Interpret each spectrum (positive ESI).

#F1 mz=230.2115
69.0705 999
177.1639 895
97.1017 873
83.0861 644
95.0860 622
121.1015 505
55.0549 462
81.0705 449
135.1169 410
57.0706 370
Likely formula C13H27NO2 ([M+H]+, ion C13H28NO2+). Class: Fatty Acyls. (p = 0.82). RT 3.7 min.
Possible structures for C13H27NO2 [M+H]+ (probability): 0.07 NC(=O)CCCCCCCCCCCCO (in silico); 0.05 13-amino-tridecanoic acid, NCCCCCCCCCCCCC(=O)O; 0.05 12-aminotridecanoic acid, CC(N)CCCCCCCCCCC(=O)O; 0.83 something else
Peaks: 55.0549: C4H7+; 57.0706: C4H9+; 69.0705: C5H9+; 81.0705: C6H9+; 83.0861: C6H11+; 95.0860: C7H11+; 97.1017: C7H13+; 121.1015: C9H13+; 135.1169: C10H15+ loss of C3H13NO2; 177.1639: C13H21+ loss of 2 H2O + NH3

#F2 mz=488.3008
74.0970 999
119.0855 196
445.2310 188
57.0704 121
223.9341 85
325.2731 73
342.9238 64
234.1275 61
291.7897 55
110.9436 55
Formula candidates: C28H42NO6+, score 0.57. If C28H42NO6+: fragment formulas: 234.1275 C17H16N+, 119.0855 C9H11+, 74.0970 C4H12N+, 57.0704 C4H9+. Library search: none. RT 5.3 min.

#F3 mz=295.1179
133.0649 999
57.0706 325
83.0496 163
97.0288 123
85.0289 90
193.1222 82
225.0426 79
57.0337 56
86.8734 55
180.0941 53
Ion formula probably C15H19O6+. (p = 0.79). RT 4.9 min.
Possible structures for C15H18O6 [M+H]+ (probability): 0.11 2-(hydroxymethyl)-6-(1H-inden-2-yloxy)oxane-3,4,5-triol, OCC1OC(OC2=Cc3ccccc3C2)C(O)C(O)C1O; 0.89 something else
Peaks: 57.0337: C3H5O+; 57.0706: C4H9+; 83.0496: C5H7O+; 85.0289: C4H5O2+; 97.0288: C5H5O2+; 133.0649: C9H9O+; 193.1222: C12H17O2+

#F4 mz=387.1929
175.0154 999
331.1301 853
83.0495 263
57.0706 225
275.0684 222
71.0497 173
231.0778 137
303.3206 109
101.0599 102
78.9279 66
Ion formula probably C21H27N2O5+. (p = 0.75). RT 3.8 min.
Peaks: 57.0706: C4H9+; 71.0497: C4H7O+; 83.0495: C5H7O+; 101.0599: C5H9O2+; 231.0778: C12H11N2O3+; 331.1301: C17H19N2O5+ loss of C4H8

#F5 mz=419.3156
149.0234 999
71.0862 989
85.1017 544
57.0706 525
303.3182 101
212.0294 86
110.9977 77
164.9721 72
Likely formula C26H42O4 ([M+H]+, ion C26H43O4+). Class: Benzene and substituted derivatives. (p = 0.97). RT 4.6 min.
Possible structures for C26H42O4 [M+H]+ (probability): 0.30 Diisononyl phthalate, CC(C)CCCCCCOC(=O)c1ccccc1C(=O)OCCCCCCC(C)C; 0.05 Bis(3,5,5-trimethylhexyl) phthalate, CC(CCOC(=O)c1ccccc1C(=O)OCCC(C)CC(C)(C)C)CC(C)(C)C; 0.03 bis(2,4-dimethylheptyl) benzene-1,2-dicarboxylate, CCCC(C)CC(C)COC(=O)c1ccccc1C(=O)OCC(C)CC(C)CCC; 0.62 something else
Peaks: 57.0706: C4H9+; 71.0862: C5H11+; 85.1017: C6H13+; 149.0234: C8H5O3+

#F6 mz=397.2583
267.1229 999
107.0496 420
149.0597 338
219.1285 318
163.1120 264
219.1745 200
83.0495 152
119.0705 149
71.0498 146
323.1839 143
[M+H]+ of C22H36O6; best candidate, uncertain: CC(C)(C)c1cc(CCC(=O)OCC(CO)(CO)CO)cc(C(C)(C)C)c1O. (p = 0.69). RT 4.6 min.
Possible structures for C22H36O6 [M+H]+ (probability): 0.69 CC(C)(C)c1cc(CCC(=O)OCC(CO)(CO)CO)cc(C(C)(C)C)c1O; 0.03 CC(C)(C)c1cc(CCC(=O)C(O)C(CO)(CO)CO)cc(C(C)(C)C)c1O; 0.28 something else
Peaks: 71.0498: C4H7O+; 83.0495: C5H7O+; 107.0496: C7H7O+; 119.0705: C5H11O3+; 149.0597: C9H9O2+; 163.1120: C11H15O+; 219.1745: C15H23O+; 267.1229: C14H19O5+

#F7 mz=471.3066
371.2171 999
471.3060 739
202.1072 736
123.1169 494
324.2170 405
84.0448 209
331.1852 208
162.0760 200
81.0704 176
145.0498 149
Ion formula probably C24H43N2O7+. (p = 0.78). RT 3.2 min.
Peaks: 81.0704: C6H9+; 84.0448: C4H6NO+; 123.1169: C9H15+; 145.0498: C6H9O4+; 162.0760: C6H12NO4+; 202.1072: C9H16NO4+; 324.2170: C18H30NO4+; 471.3060: C24H43N2O7+ precursor

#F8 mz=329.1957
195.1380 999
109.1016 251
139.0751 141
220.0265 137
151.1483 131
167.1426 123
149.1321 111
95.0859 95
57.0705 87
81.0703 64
Likely formula C17H28O6 ([M+H]+, ion C17H29O6+). (p = 0.80). RT 3.7 min.
Peaks: 57.0705: C4H9+; 81.0703: C6H9+; 95.0859: C7H11+; 109.1016: C8H13+; 139.0751: C8H11O2+; 149.1321: C11H17+; 151.1483: C11H19+; 167.1426: C11H19O+; 195.1380: C12H19O2+

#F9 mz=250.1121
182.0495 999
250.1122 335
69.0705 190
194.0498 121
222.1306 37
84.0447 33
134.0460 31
[M+H]+ of C11H15N5S; best candidate, uncertain: N-(3-methylbut-2-enyl)-2-methylsulfanyl-7H-purin-6-amine, CSc1nc(NCC=C(C)C)c2[nH]cnc2n1. (p = 0.61). RT 3.4 min.
Possible structures for C11H15N5S [M+H]+ (probability): 0.61 N-(3-methylbut-2-enyl)-2-methylsulfanyl-7H-purin-6-amine, CSc1nc(NCC=C(C)C)c2[nH]cnc2n1; 0.39 something else
Peaks: 69.0705: C5H9+; 182.0495: C6H8N5S+ loss of C5H8; 194.0498: C7H8N5S+ loss of C4H8; 250.1122: C11H16N5S+ precursor

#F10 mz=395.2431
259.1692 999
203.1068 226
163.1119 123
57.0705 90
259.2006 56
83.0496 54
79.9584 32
Likely formula C22H34O6 ([M+H]+, ion C22H35O6+). (p = 0.73). RT 4.7 min.
Possible structures for C22H34O6 [M+H]+ (probability): 0.21 CC(C)(C)c1cc(C=CC(=O)OCC(CO)(CO)CO)cc(C(C)(C)C)c1O (in silico); 0.79 something else
Peaks: 57.0705: C4H9+; 83.0496: C5H7O+; 163.1119: C11H15O+; 203.1068: C13H15O2+; 259.1692: C17H23O2+

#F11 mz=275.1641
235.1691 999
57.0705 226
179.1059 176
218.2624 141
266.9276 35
Formula candidates: C17H23O3+, score 0.50. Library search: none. RT 4.4 min.

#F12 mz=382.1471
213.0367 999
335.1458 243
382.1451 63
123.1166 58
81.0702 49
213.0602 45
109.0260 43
Ion formula probably C16H25NNaO8+. (p = 0.64). RT 5.0 min.
Peaks: 81.0702: C6H9+; 109.0260: C4H6NaO2+; 123.1166: C9H15+; 213.0367: C7H10NaO6+; 213.0602: C6H13O8+; 382.1451: C16H25NNaO8+ precursor

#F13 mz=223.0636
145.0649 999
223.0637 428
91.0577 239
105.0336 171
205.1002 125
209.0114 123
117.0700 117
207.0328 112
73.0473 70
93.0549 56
Likely siloxane background ion. This scan alone may not settle the call. (p = 0.93). RT 5.1 min.

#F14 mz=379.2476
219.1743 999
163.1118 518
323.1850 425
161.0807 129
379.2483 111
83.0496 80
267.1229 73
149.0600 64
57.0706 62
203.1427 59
Ion formula probably C22H35O5+. (p = 0.81). RT 4.6 min.
Possible structures for C22H36O6 [M+H-H2O]+ (probability): 0.30 CC(C)(C)c1cc(CCC(=O)OCC(CO)(CO)CO)cc(C(C)(C)C)c1O; 0.70 something else
Peaks: 57.0706: C4H9+; 83.0496: C5H7O+; 149.0600: C9H9O2+; 161.0807: C7H13O4+; 163.1118: C11H15O+; 203.1427: C14H19O+; 219.1743: C15H23O+; 267.1229: C14H19O5+; 323.1850: C18H27O5+ loss of C4H8; 379.2483: C22H35O5+ precursor

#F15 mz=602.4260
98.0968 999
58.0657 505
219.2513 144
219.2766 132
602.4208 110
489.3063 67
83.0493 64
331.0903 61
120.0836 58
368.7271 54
Low-mass fragments fit 98.0968 C6H12N+, 83.0493 C5H7O+. Formula: undetermined. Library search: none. RT 3.6 min.

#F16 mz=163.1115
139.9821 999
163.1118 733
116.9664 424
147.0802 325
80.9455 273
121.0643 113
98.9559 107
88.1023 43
Ion formula probably C11H15O+. This scan alone may not settle the call. Much of the strong signal is not assigned to this ion. RT 4.6 min.

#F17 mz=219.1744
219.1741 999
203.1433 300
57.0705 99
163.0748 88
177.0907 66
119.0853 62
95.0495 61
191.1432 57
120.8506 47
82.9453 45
Likely formula C15H22O ([M+H]+, ion C15H23O+). (p = 0.74). RT 4.2 min.
Possible structures for C15H22O [M+H]+ (probability): 0.11 3,5-Di-tert-butylbenzaldehyde, CC(C)(C)c1cc(C=O)cc(C(C)(C)C)c1; 0.89 something else
Peaks: 57.0705: C4H9+; 95.0495: C6H7O+; 119.0853: C9H11+; 191.1432: C13H19O+ loss of C2H4; 203.1433: C14H19O+ loss of CH4; 219.1741: C15H23O+ precursor

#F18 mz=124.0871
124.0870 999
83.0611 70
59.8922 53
The ion is C6H10N3+. This scan alone may not settle the call. (p = 0.98). RT 5.1 min.
Peaks: 83.0611: C4H7N2+ loss of C2H3N; 124.0870: C6H10N3+ precursor

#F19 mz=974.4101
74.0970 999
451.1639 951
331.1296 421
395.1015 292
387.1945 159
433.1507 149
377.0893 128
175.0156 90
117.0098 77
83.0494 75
Low-mass fragments fit 83.0494 C5H7O+, 74.0970 C4H12N+. Formula: undetermined. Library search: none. RT 5.1 min.

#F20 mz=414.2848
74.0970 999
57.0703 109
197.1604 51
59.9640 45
Ion formula probably C22H40NO6+. (p = 0.72). RT 3.6 min.
Peaks: 57.0703: C4H9+; 74.0970: C4H12N+

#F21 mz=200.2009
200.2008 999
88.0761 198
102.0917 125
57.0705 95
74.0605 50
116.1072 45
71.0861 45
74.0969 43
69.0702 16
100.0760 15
[M+H]+ of C12H25NO; probably Dodecanamide, CCCCCCCCCCCC(N)=O or a near isomer. Class: Fatty Acyls. (p = 0.76). RT 5.2 min.
Possible structures for C12H25NO [M+H]+ (probability): 0.76 Dodecanamide, CCCCCCCCCCCC(N)=O; 0.24 something else
Peaks: 57.0705: C4H9+; 69.0702: C5H9+; 71.0861: C5H11+; 74.0605: C3H8NO+; 74.0969: C4H12N+; 88.0761: C4H10NO+; 100.0760: C5H10NO+; 102.0917: C5H12NO+ loss of C7H14; 116.1072: C6H14NO+ loss of C6H12; 200.2008: C12H26NO+ precursor

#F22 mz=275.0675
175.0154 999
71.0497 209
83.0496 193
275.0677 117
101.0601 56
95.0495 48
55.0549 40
Ion formula probably C11H16O6P+. (p = 0.65). RT 4.8 min.
Possible structures (probability): 0.14 O=P1(Oc2ccccc2)OCC(CO)(CO)CO1 as [M+H]+ (in silico); 0.04 O=P(O)(OCC(CO)(CO)CO)Oc1ccccc1 as [M+H-H2O]+; 0.82 something else
Peaks: 55.0549: C4H7+; 71.0497: C4H7O+; 83.0496: C5H7O+; 95.0495: C6H7O+; 101.0601: C5H9O2+; 175.0154: C6H8O4P+; 275.0677: C11H16O6P+ precursor

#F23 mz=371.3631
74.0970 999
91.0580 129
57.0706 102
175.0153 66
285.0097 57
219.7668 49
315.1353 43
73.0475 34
Ion formula probably C22H47N2O2+. (p = 0.78). RT 5.2 min.
Peaks: 57.0706: C4H9+; 74.0970: C4H12N+

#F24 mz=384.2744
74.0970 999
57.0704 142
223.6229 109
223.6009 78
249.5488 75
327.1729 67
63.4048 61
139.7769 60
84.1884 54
The ion is C21H38NO5+. (p = 0.95). RT 4.5 min.
Peaks: 57.0704: C4H9+; 74.0970: C4H12N+

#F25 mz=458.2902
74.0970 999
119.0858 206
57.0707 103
Formula candidates: C27H40NO5+, score 0.75. If C27H40NO5+: fragment formulas: 119.0858 C9H11+, 74.0970 C4H12N+, 57.0707 C4H9+. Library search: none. RT 5.3 min.

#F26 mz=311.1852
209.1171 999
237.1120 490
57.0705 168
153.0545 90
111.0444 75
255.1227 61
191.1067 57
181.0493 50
Likely formula C17H26O5 ([M+H]+, ion C17H27O5+). (p = 0.82). RT 4.5 min.
Peaks: 57.0705: C4H9+; 111.0444: C6H7O2+; 153.0545: C8H9O3+; 181.0493: C9H9O4+; 191.1067: C12H15O2+; 209.1171: C12H17O3+; 237.1120: C13H17O4+ loss of C4H10O; 255.1227: C13H19O5+ loss of C4H8

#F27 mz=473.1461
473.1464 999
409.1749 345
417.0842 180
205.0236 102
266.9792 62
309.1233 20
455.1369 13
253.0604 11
Precursor loses C4H8 to 417.0842. Formula: undetermined. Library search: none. RT 4.9 min.

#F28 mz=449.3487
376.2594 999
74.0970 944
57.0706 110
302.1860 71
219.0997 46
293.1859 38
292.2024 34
Formula candidates: C25H45N4O3+, score 0.68. Top candidate: [M+H]+ of C25H44N4O3. If C25H45N4O3+: peaks explained: 376.2594 C21H34N3O3+, 74.0970 C4H12N+, 57.0706 C4H9+. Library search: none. RT 4.7 min.

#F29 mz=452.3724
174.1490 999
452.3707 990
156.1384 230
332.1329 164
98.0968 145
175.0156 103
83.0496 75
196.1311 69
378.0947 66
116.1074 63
Ion formula probably C25H51NNaO4+. This ion alone may not settle the call. (p = 0.66). RT 5.3 min.
Peaks: 83.0496: C5H7O+; 98.0968: C6H12N+; 116.1074: C6H14NO+; 156.1384: C9H18NO+; 174.1490: C9H20NO2+; 196.1311: C9H19NNaO2+; 452.3707: C25H51NNaO4+ precursor

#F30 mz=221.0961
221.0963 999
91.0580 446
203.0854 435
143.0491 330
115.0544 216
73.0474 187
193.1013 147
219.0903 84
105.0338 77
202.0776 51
Likely formula C16H12O ([M+H]+, ion C16H13O+). (p = 0.95). RT 3.7 min.
Peaks: 105.0338: C7H5O+; 115.0544: C9H7+; 143.0491: C10H7O+ loss of C6H6; 193.1013: C15H13+ loss of CO; 202.0776: C16H10+•; 203.0854: C16H11+ loss of H2O

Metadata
Sample origin: Escherichia coli
MS platform: Q Exactive HF
Material: cell extract
Genotype: wild type
Treatment: no protein control
Strain: BW25113
Extract: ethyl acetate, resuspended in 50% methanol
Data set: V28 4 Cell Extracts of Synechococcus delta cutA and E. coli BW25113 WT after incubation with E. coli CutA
